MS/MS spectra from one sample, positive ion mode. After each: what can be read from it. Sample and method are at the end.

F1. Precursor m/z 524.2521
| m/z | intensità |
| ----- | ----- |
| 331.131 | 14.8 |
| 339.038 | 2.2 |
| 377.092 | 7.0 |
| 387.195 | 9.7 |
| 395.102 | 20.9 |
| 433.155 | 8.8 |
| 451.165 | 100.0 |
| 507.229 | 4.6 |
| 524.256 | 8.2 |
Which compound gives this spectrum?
No annotation. Retention time: 0.9 min.

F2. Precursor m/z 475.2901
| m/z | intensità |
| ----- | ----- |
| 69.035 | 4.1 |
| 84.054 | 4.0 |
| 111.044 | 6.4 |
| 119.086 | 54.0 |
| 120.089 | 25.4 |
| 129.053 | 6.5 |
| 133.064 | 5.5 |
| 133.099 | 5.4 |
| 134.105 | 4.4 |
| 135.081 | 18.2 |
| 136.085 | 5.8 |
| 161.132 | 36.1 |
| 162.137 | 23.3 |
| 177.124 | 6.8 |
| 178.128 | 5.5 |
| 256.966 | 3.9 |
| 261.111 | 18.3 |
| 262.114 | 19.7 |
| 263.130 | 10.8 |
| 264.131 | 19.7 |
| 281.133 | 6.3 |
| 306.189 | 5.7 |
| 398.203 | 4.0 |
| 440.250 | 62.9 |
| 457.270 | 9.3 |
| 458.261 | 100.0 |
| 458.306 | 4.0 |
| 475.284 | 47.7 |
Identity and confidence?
Small ions: 135.081 C9H11O+, 119.086 C9H11+, 111.044 C6H7O2+. Candidate ion formulas, none certain: C23H40N4NaO5+ (score 0.11, explains 90%). Retention time: 1.0 min.

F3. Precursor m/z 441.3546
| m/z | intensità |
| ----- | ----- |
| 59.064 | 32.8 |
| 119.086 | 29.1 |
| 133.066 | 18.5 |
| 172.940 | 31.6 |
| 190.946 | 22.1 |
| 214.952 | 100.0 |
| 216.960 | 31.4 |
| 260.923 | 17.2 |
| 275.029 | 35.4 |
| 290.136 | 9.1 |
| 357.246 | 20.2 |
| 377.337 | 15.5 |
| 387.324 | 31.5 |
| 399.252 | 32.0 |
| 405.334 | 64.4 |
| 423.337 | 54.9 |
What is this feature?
Mass differences fit 2 H2O to 405.334, 3 H2O to 387.324. Small ions: 119.086 C9H11+. Retention time: 1.0 min.

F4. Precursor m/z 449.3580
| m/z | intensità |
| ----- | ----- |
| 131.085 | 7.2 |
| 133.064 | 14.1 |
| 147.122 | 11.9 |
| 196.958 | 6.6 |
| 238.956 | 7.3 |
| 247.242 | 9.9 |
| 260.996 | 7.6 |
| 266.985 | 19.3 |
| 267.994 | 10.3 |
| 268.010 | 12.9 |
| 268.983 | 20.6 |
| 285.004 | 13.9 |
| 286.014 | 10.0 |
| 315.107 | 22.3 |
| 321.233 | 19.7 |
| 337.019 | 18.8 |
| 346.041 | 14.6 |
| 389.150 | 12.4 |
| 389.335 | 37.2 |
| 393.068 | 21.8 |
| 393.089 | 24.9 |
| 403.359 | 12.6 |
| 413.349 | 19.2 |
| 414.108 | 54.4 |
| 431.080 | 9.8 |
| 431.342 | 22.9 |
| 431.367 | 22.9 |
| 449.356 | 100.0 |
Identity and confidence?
Small ions: 131.085 C10H11+. Retention time: 1.1 min.

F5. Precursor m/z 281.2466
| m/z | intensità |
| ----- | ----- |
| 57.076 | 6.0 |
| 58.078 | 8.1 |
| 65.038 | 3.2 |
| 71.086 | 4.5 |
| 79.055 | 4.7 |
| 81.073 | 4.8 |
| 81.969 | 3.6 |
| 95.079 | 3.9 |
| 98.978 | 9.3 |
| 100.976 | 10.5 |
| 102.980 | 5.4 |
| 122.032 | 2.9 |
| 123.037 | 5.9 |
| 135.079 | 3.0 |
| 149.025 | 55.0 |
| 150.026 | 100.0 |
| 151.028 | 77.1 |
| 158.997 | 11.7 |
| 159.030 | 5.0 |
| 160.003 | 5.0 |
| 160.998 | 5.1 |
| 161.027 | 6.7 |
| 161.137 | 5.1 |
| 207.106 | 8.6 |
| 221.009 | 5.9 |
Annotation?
Tentative composition C18H33O2+. A better scan would help confirm this. Some main peaks are unassigned, so the spectrum may be mixed. Retention time: 1.1 min.

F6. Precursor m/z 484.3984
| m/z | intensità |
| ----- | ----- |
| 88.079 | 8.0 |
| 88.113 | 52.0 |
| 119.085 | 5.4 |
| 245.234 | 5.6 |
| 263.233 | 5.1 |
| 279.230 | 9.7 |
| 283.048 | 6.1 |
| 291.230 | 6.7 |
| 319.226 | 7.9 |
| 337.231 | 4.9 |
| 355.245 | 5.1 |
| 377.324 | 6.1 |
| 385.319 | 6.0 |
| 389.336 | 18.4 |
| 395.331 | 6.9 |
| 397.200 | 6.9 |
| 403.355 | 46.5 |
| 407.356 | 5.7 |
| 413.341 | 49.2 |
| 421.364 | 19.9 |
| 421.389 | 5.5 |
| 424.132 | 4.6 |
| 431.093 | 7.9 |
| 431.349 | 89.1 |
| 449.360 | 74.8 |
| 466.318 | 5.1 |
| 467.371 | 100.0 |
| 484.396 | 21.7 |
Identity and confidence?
Tentative composition C28H54NO5+. Confidence 0.69. Retention time: 1.2 min.
Peak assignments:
- 119.085: C9H11+
- 279.230: C18H31O2+
- 355.245: C20H35O5+
- 377.324: C21H45O5+
- 395.331: C28H43O+ loss of H11NO4
- 403.355: C27H47O2+ loss of CH7NO3
- 413.341: C28H45O2+ loss of H9NO3
- 449.360: C28H49O4+ loss of H2O + NH3
- 467.371: C28H51O5+ loss of NH3
- 484.396: C28H54NO5+ precursor

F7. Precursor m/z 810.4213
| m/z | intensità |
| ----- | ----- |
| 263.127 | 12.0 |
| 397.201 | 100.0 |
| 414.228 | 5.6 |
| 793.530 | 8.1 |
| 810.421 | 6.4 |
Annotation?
Tentative composition C48H60NO10+. Another ion of the same compound would help confirm this. Confidence 0.64. Retention time: 1.2 min.
Peak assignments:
- 263.127: C15H19O4+
- 397.201: C24H29O5+
- 414.228: C24H32NO5+
- 810.421: C48H60NO10+ precursor

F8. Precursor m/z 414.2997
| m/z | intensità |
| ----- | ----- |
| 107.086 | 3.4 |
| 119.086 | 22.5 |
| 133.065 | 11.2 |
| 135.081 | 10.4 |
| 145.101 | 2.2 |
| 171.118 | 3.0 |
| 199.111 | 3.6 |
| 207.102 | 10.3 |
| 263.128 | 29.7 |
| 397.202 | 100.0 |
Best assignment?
Tentative composition C26H40NO3+. Some main peaks are unassigned, so the spectrum may be mixed. Retention time: 1.2 min.

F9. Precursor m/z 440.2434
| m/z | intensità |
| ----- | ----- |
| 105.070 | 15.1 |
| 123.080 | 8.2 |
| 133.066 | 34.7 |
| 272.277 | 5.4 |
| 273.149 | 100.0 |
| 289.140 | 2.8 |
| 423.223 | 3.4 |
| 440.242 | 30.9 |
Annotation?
Ion C26H34NO5+, likely [M+NH4]+ of C26H30O5; structure open. Confidence 0.79. Retention time: 1.2 min.
Peak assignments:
- 105.070: C8H9+
- 123.080: C8H11O+
- 273.149: C17H21O3+
- 440.242: C26H34NO5+ precursor

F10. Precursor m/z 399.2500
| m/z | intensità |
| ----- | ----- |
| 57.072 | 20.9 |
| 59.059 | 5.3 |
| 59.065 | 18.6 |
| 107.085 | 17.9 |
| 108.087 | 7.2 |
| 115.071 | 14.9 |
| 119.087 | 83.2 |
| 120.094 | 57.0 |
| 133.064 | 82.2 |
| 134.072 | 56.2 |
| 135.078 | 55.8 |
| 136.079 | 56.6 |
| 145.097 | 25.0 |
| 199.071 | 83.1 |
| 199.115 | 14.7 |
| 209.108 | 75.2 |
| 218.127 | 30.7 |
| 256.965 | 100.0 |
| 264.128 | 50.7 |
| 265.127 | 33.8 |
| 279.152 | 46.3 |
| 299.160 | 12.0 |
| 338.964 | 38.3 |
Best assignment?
Tentative composition C18H40O7P+. A better scan would help confirm this. Retention time: 1.3 min.

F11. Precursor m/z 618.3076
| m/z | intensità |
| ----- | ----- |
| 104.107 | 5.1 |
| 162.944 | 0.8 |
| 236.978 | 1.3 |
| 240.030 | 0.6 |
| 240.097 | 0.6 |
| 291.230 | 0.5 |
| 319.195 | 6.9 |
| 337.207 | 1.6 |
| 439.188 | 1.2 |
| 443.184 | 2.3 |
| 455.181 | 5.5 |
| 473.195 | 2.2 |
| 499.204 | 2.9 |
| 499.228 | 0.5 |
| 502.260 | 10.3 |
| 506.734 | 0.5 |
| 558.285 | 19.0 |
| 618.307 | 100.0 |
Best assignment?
Mass differences fit C2H4O2 to 558.285. Small ions: 104.107 C5H14NO+. Often a marker: 104.107 (choline); isomers are possible. Retention time: 1.3 min.

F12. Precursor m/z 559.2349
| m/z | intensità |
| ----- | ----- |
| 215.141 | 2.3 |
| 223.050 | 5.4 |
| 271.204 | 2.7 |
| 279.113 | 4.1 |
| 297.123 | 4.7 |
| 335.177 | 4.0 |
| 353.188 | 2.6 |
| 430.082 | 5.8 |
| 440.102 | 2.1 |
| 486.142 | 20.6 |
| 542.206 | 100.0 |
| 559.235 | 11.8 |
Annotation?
Candidate ion formulas, none certain: C34H31N4O4+ (score 0.11, explains 100%). Retention time: 1.5 min.

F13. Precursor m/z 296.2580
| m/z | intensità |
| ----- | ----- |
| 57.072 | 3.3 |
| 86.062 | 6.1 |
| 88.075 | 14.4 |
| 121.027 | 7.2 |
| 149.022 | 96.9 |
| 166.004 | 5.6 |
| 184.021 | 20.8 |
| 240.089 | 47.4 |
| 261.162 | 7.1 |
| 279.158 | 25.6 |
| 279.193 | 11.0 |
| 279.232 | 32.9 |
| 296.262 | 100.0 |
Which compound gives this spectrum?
Mass differences fit NH3 to 279.232. Small ions: 88.075 C4H10NO+. Retention time: 1.5 min.

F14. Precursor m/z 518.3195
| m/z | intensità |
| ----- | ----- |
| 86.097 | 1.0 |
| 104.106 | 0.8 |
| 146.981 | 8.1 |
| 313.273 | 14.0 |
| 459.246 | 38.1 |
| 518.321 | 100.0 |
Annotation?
Tentatively the lipid LPC 16:0 (C24H50NO7P, [M+Na]+). Confidence 0.64. Retention time: 1.5 min.
Peak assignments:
- 146.981: C2H5NaO4P+
- 313.273: C19H37O3+
- 459.246: C21H41NaO7P+ loss of C3H9N
- 518.321: C24H50NNaO7P+ precursor

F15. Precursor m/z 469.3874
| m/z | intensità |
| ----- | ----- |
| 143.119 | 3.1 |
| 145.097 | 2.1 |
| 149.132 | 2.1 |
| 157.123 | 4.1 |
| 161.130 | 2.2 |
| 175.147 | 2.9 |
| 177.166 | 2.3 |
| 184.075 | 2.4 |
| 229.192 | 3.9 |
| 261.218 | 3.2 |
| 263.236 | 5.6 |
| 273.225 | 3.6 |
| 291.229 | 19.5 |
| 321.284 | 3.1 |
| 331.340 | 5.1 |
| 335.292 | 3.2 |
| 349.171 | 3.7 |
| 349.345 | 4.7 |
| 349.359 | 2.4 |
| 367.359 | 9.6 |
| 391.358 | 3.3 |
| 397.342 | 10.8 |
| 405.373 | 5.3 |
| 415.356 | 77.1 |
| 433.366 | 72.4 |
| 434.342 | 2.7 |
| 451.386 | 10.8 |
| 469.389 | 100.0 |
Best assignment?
Ion C28H53O5+, likely [M+H]+ of C28H52O5; structure open. Confidence 0.86. Retention time: 1.5 min.
Peak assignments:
- 157.123: C9H17O2+
- 263.236: C18H31O+
- 349.345: C24H45O+
- 367.359: C24H47O2+
- 391.358: C26H47O2+ loss of C2H6O3
- 405.373: C27H49O2+ loss of CH2O2 + H2O
- 415.356: C28H47O2+ loss of 3 H2O
- 433.366: C28H49O3+ loss of 2 H2O
- 469.389: C28H53O5+ precursor

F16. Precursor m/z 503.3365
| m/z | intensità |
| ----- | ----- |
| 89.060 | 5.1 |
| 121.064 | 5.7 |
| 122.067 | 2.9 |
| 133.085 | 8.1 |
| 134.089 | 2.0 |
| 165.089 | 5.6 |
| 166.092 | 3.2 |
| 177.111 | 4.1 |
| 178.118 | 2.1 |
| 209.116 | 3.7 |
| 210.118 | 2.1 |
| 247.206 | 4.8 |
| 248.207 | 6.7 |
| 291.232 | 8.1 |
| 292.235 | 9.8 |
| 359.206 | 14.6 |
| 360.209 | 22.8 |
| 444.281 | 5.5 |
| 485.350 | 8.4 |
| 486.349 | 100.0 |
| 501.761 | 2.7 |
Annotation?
Ion C30H47O6+, likely [M+H]+ of C30H46O6; structure open. Retention time: 1.6 min.

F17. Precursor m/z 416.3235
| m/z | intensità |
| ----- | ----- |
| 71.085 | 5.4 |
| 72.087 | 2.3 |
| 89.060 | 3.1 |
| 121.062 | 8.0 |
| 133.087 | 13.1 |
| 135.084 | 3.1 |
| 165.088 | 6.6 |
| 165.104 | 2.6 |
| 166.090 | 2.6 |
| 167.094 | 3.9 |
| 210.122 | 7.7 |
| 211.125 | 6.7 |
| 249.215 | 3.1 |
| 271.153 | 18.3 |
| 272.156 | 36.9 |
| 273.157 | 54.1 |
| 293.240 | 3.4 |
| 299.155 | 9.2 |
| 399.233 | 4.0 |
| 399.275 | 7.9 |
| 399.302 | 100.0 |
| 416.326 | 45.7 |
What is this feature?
Small ions: 133.087 C6H13O3+, 71.085 C5H11+. Retention time: 1.6 min.

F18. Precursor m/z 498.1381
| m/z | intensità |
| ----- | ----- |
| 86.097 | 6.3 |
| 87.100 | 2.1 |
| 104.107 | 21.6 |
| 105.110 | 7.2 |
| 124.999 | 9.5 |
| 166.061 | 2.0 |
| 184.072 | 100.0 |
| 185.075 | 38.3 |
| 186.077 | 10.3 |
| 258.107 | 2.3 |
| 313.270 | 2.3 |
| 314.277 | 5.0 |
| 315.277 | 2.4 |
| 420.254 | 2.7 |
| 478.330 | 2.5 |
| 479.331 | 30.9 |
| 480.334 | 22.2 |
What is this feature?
Small ions: 104.107 C5H14NO+, 86.097 C5H12N+. Often a marker: 104.107 (choline); isomers are possible. Retention time: 1.6 min.

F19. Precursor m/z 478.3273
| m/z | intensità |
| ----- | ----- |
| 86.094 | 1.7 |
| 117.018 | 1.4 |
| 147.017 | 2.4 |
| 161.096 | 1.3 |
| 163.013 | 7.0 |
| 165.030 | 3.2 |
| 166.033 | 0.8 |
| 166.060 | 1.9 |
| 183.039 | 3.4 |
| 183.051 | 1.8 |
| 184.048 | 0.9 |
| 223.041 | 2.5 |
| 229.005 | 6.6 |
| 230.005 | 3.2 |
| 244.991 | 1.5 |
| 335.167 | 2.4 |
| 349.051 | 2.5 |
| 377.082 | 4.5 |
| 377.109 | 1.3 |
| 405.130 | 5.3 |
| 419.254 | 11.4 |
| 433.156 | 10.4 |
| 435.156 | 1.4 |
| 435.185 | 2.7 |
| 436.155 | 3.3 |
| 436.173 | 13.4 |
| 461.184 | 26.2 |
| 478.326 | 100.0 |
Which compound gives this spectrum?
Tentative composition C24H49NO6P+. Another ion of the same compound would help confirm this. Retention time: 1.7 min.

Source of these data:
Run details: run type: pooled QC
Project: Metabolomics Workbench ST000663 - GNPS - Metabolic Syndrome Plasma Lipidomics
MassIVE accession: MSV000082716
